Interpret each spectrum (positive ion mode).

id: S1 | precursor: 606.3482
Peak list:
mz 227.127; intensity 72; ion C12H19O4+
mz 245.141; intensity 39
mz 311.193; intensity 33
mz 383.206; intensity 40; ion C20H31O7+
mz 384.211; intensity 34
mz 397.224; intensity 34; ion C21H33O7+
mz 401.218; intensity 100; ion C20H33O8+
mz 415.232; intensity 64; ion C21H35O8+ (loss of C8H17NO4)
mz 553.304; intensity 35; ion C29H45O10+ (loss of 2 H2O + NH3)
mz 571.311; intensity 76; ion C29H47O11+ (loss of H2O + NH3)
-> Composition C29H52NO12+; not identified further. Likely class: Glycerolipids. A better scan would help confirm this. Confidence 0.94. Retention 5.0 min.

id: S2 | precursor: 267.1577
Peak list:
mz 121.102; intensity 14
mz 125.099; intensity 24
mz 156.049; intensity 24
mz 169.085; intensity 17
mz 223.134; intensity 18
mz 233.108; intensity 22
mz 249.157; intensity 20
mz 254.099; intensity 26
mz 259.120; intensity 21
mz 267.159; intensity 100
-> Best ion formula, uncertain: C15H23O4+. A better scan would help confirm this. Some main peaks are unassigned, so the spectrum may be mixed. Retention 5.2 min.

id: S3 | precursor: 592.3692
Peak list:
mz 171.102; intensity 42; ion C9H15O3+
mz 189.113; intensity 44; ion C9H17O4+
mz 227.128; intensity 88; ion C12H19O4+
mz 369.224; intensity 40; ion C20H33O6+
mz 387.236; intensity 100; ion C20H35O7+
mz 415.231; intensity 35; ion C21H35O8+ (loss of C8H19NO3)
mz 416.237; intensity 38
mz 539.321; intensity 37; ion C29H47O9+ (loss of 2 H2O + NH3)
mz 557.333; intensity 58; ion C29H49O10+ (loss of H2O + NH3)
mz 575.340; intensity 36; ion C29H51O11+ (loss of NH3)
-> Composition C29H54NO11+; not identified further. A better scan would help confirm this. Confidence 0.93. Retention 5.1 min.

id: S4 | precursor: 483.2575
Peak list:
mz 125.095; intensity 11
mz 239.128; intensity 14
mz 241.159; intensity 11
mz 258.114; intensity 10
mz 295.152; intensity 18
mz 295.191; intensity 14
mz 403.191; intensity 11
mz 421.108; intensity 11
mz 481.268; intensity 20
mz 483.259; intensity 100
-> Best ion formula, uncertain: C23H40NaO9+. Another ion of the same compound would help confirm this. Retention 5.1 min.

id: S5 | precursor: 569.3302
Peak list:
mz 227.127; intensity 12
mz 292.134; intensity 6
mz 359.247; intensity 7; ion C19H35O6+
mz 381.227; intensity 7
mz 409.220; intensity 19; ion C20H34NaO7+ (loss of C8H16O3)
mz 410.224; intensity 8
mz 508.307; intensity 6
mz 553.337; intensity 10
mz 567.336; intensity 12
mz 569.331; intensity 100; ion C28H50NaO10+ precursor
-> Best ion formula, uncertain: C28H50NaO10+. Retention 5.0 min.

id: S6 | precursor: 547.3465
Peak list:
mz 125.097; intensity 41; ion C8H13O+
mz 189.112; intensity 71; ion C9H17O4+
mz 217.145; intensity 39; ion C11H21O4+
mz 359.244; intensity 49; ion C19H35O6+ (loss of C9H16O4)
mz 360.255; intensity 30
mz 369.230; intensity 29; ion C20H33O6+ (loss of C8H18O4)
mz 387.238; intensity 100; ion C20H35O7+ (loss of C8H16O3)
mz 388.239; intensity 31
mz 511.332; intensity 62; ion C28H47O8+ (loss of 2 H2O)
mz 529.335; intensity 65; ion C28H49O9+ (loss of H2O)
-> Best ion formula, uncertain: C28H51O10+. Retention 5.0 min.

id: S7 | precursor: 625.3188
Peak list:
mz 153.090; intensity 26
mz 156.089; intensity 28
mz 187.120; intensity 27
mz 242.287; intensity 26
mz 269.133; intensity 25
mz 412.203; intensity 23
mz 543.309; intensity 28; ion C26H48NaO10+ (loss of C4H2O2)
mz 623.344; intensity 55
mz 623.353; intensity 42
mz 625.326; intensity 100; ion C30H50NaO12+ precursor
-> Best ion formula, uncertain: C30H50NaO12+. Another ion of the same compound would help confirm this. Confidence 0.72. Retention 5.3 min.

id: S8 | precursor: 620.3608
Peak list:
mz 189.112; intensity 19; ion C9H17O4+
mz 227.128; intensity 100; ion C12H19O4+
mz 397.221; intensity 62; ion C21H33O7+
mz 415.235; intensity 78; ion C21H35O8+
mz 416.242; intensity 36
mz 567.313; intensity 22; ion C30H47O10+ (loss of 2 H2O + NH3)
mz 585.325; intensity 52; ion C30H49O11+ (loss of H2O + NH3)
mz 586.328; intensity 33; ion C29H48NO11+ (loss of CH6O)
mz 603.339; intensity 36; ion C30H51O12+ (loss of NH3)
mz 617.311; intensity 19
-> Best ion formula, uncertain: C30H54NO12+. A better scan would help confirm this. Confidence 0.84. Retention 5.2 min.

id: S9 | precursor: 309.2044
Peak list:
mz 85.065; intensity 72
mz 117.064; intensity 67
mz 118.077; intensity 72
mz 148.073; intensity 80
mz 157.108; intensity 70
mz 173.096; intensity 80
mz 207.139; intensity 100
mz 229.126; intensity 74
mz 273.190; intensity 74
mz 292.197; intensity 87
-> Best ion formula, uncertain: C18H29O4+. A better scan would help confirm this. Some main peaks are unassigned, so the spectrum may be mixed. Retention 5.2 min.

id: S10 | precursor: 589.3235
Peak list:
mz 189.112; intensity 51; ion C9H17O4+
mz 213.114; intensity 43; ion C11H17O4+
mz 227.127; intensity 45; ion C12H19O4+
mz 383.208; intensity 44; ion C20H31O7+
mz 384.209; intensity 26
mz 397.221; intensity 24; ion C21H33O7+ (loss of C8H16O5)
mz 401.216; intensity 100; ion C20H33O8+ (loss of C9H16O4)
mz 415.233; intensity 51; ion C21H35O8+ (loss of C8H14O4)
mz 553.302; intensity 45; ion C29H45O10+ (loss of 2 H2O)
mz 571.307; intensity 62; ion C29H47O11+ (loss of H2O)
-> Best ion formula, uncertain: C29H49O12+. Retention 5.1 min.

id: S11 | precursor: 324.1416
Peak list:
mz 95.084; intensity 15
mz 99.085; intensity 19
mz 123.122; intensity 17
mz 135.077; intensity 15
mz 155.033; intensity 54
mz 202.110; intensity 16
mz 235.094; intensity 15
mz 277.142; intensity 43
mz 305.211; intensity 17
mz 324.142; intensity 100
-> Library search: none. No formula scored well. Retention 5.2 min.

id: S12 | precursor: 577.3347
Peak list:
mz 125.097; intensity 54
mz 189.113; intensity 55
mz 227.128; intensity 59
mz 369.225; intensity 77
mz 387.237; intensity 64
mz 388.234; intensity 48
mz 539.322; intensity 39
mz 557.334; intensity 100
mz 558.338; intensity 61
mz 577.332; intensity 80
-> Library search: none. No formula scored well. Losses from the precursor: HF to 557.334. Retention 5.1 min.

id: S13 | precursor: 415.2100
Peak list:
mz 91.055; intensity 6; ion C7H7+
mz 107.087; intensity 9; ion C8H11+
mz 119.086; intensity 100; ion C9H11+
mz 120.090; intensity 22
mz 129.056; intensity 8; ion C6H9O3+
mz 135.080; intensity 26; ion C9H11O+
mz 147.066; intensity 6; ion C6H11O4+
mz 281.136; intensity 8; ion C15H21O5+ (loss of C9H10O)
mz 413.281; intensity 6
mz 415.212; intensity 14; ion C24H31O6+ precursor
-> C24H31O6+; most likely C24H30O6 as [M+H]+. No structure assigned. Confidence 0.84. Retention 5.2 min.

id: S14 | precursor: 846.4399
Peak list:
mz 119.086; intensity 38; ion C9H11+
mz 120.093; intensity 14
mz 135.078; intensity 28
mz 281.140; intensity 12; ion C15H21O5+
mz 415.213; intensity 100
mz 416.211; intensity 16
mz 432.240; intensity 56
mz 433.245; intensity 20
mz 435.274; intensity 13
mz 437.194; intensity 69
-> Best ion formula, uncertain: C48H64NO12+. Another ion of the same compound would help confirm this. Confidence 0.66. Retention 5.2 min.

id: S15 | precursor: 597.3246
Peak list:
mz 109.066; intensity 8; ion C7H9O+
mz 127.076; intensity 8; ion C7H11O2+
mz 213.108; intensity 7; ion C9H18NaO4+
mz 227.128; intensity 18
mz 333.225; intensity 8; ion C17H33O6+
mz 409.224; intensity 8
mz 425.214; intensity 7
mz 439.226; intensity 9; ion C21H36NaO8+ (loss of C8H14O3)
mz 595.349; intensity 9
mz 597.330; intensity 100; ion C29H50NaO11+ precursor
-> Best ion formula, uncertain: C29H50NaO11+. Retention 5.2 min.

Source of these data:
Acquired on: maXis
Run type: blank
Method: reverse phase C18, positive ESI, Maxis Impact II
Study: Lululemon clothes study
